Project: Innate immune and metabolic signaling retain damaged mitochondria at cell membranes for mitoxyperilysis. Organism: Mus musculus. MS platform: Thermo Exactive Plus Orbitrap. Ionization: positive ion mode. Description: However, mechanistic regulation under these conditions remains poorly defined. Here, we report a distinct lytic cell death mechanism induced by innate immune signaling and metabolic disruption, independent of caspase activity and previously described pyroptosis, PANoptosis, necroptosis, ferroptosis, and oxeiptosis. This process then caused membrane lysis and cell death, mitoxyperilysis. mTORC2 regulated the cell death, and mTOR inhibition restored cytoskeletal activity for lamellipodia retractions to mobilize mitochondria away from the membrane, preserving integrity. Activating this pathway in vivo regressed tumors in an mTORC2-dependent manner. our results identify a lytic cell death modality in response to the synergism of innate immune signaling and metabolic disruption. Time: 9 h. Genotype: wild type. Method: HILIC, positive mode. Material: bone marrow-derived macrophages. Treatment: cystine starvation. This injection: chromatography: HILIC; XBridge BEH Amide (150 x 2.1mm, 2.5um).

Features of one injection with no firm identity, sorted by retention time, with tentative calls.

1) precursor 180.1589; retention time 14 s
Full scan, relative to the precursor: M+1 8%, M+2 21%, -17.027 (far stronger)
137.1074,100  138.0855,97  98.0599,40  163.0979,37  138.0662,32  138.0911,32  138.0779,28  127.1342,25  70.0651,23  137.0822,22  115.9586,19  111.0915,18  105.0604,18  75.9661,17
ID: No confident match or formula.

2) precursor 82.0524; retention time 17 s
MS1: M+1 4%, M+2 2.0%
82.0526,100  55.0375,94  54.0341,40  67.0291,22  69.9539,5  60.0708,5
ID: Small ions: 67.0291 C3H3N2+, 54.0341 C3H4N+.

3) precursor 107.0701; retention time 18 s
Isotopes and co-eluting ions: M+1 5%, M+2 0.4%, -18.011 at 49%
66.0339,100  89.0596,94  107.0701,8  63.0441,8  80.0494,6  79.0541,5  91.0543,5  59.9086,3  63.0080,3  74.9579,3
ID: The ion is C4H11O3+.
